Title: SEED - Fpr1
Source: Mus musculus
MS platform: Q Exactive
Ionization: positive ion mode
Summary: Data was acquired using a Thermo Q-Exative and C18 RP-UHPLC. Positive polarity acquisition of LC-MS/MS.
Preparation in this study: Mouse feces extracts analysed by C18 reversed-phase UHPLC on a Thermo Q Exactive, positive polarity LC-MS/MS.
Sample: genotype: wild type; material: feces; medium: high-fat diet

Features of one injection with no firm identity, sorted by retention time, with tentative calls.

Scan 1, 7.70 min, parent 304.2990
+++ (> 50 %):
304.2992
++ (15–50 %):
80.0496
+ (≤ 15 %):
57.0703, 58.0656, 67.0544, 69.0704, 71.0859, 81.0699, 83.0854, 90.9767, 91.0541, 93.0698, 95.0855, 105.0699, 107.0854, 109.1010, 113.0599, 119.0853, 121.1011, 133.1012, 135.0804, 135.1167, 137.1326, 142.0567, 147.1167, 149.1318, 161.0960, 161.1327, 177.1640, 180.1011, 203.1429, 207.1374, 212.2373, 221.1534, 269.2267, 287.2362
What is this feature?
Likely Cetylpyridinium, CCCCCCCCCCCCCCCC[n+]1ccccc1 or a close isomer (C21H38N, [M]+). Class: Pyridines and derivatives. This scan alone may not settle the call.
Structure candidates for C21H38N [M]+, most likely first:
- Cetylpyridinium, CCCCCCCCCCCCCCCC[n+]1ccccc1, p=86%
- other, p=14%
Annotated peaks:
- 57.0703 C4H9+
- 58.0656 C3H8N+
- 67.0544 C5H7+
- 71.0859 C5H11+
- 80.0496 C5H6N+
- 81.0699 C6H9+
- 83.0854 C6H11+
- 91.0541 C7H7+
- 93.0698 C7H9+
- 95.0855 C7H11+
- 105.0699 C8H9+
- 107.0854 C8H11+
- 109.1010 C8H13+
- 119.0853 C9H11+
- 121.1011 C9H13+
- 133.1012 C10H13+
- 135.1167 C10H15+
- 137.1326 C10H17+
- 147.1167 C11H15+
- 161.1327 C12H17+
- 177.1640 C13H21+
- 212.2373 C14H30N+
- 304.2992 C21H38N+ (precursor)

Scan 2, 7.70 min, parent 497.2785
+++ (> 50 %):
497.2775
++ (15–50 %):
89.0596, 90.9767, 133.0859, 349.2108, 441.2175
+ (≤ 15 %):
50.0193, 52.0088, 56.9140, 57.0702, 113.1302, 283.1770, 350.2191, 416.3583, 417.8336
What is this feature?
The ion is C28H43NaO4P+. Another ion of the same compound would help confirm this.

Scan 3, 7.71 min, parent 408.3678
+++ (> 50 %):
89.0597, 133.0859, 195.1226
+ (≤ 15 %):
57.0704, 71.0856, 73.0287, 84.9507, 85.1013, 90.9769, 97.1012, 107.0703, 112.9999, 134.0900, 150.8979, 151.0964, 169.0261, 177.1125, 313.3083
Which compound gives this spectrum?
Tentatively 2-[2-[2-(2-tetradecoxyethoxy)ethoxy]ethoxy]ethanol, CCCCCCCCCCCCCCOCCOCCOCCOCCO or a related isomer (C22H46O5, [M+NH4]+). Class: Organooxygen compounds.
Structure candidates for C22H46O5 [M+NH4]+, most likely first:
- 2-[2-[2-(2-tetradecoxyethoxy)ethoxy]ethoxy]ethanol, CCCCCCCCCCCCCCOCCOCCOCCOCCO, p=62%
- other, p=38%
Annotated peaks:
- 57.0704 C4H9+
- 71.0856 C5H11+
- 73.0287 C3H5O2+
- 85.1013 C6H13+
- 107.0703 C4H11O3+
- 151.0964 C6H15O4+
- 195.1226 C8H19O5+

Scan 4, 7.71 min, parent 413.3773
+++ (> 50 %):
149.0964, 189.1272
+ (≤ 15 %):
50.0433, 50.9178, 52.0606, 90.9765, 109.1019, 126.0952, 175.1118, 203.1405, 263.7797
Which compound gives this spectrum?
Tentatively alpha-Tocopherol, Cc1c(C)c2c(c(C)c1O)CCC(C)(CCCC(C)CCCC(C)CCCC(C)C)O2 or a related isomer (C29H50O2, [M+H-H2O]+). Class: Prenol lipids.
Structure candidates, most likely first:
- alpha-Tocopherol, Cc1c(C)c2c(c(C)c1O)CCC(C)(CCCC(C)CCCC(C)CCCC(C)C)O2 as [M+H-H2O]+, p=61%
- 2,5,7,8-tetramethyl-2-(4,8,12-trimethyltridecyl)chromene, Cc1cc(C)c2c(c1C)OC(C)(CCCC(C)CCCC(C)CCCC(C)C)C=C2 as [M+H]+ (in silico), p=4%
- 2-hexadecyl-2,5,7,8-tetramethyl-3,4-dihydrochromen-6-ol, CCCCCCCCCCCCCCCCC1(C)CCc2c(C)c(O)c(C)c(C)c2O1 as [M+H-H2O]+, p=3%
- Cc1cc(C)c2c(c1C)OC(C)(CCCC(C)CCCC(C)CCCC(C)C)C(O)C2 as [M+H-H2O]+, p=3%
- Cc1c(C)c2c(c(C)c1O)CC(C)(CCCC(C)CCCC(C)CCCC(C)C)OC2 as [M+H-H2O]+, p=3%
- other, p=26%
Annotated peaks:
- 109.1019 C8H13+
- 149.0964 C10H13O+
- 175.1118 C12H15O+
- 189.1272 C13H17O+

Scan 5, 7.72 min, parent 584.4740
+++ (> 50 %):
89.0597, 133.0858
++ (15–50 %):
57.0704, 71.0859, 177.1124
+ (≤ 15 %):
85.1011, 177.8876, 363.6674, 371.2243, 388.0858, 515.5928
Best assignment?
Tentatively CCCCCCCCCCCCCCOCCOCCOCCOCCOCCOCCOCCOCCO or a related isomer (C30H62O9, [M+NH4]+). Class: Organooxygen compounds.
Structure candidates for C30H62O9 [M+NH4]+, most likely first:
- CCCCCCCCCCCCCCOCCOCCOCCOCCOCCOCCOCCOCCO, p=59%
- other, p=41%
Annotated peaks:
- 57.0704 C4H9+
- 71.0859 C5H11+
- 85.1011 C6H13+
- 89.0597 C4H9O2+
- 133.0858 C6H13O3+
- 177.1124 C8H17O4+

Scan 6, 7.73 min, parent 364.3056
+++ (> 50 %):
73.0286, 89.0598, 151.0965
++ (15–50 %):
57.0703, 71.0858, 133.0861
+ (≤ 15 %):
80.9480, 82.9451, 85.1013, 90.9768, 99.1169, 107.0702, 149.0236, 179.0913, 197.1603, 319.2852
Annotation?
Likely 2-[2-(2-dodecoxyethoxy)ethoxy]ethyl formate, CCCCCCCCCCCCOCCOCCOCCOC=O or a close isomer (C19H38O5, [M+NH4]+). Class: Carboxylic acids and derivatives.
Structure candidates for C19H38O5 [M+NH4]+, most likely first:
- 2-[2-(2-dodecoxyethoxy)ethoxy]ethyl formate, CCCCCCCCCCCCOCCOCCOCCOC=O, p=72%
- other, p=28%
Annotated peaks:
- 57.0703 C4H9+
- 71.0858 C5H11+
- 73.0286 C3H5O2+
- 85.1013 C6H13+
- 151.0965 C6H15O4+
- 319.2852 C18H39O4+

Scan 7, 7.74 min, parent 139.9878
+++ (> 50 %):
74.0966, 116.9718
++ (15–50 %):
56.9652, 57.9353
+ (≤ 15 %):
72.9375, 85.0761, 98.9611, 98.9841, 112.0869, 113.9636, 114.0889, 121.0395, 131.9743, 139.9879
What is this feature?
Reads as inorganic or metal-containing ion. This scan alone may not settle the call.

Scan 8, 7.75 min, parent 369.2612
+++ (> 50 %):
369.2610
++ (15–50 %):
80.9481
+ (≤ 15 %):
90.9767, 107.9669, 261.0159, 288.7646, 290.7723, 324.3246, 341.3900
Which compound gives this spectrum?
The ion is C19H38NaO5+. Another ion of the same compound would help confirm this.
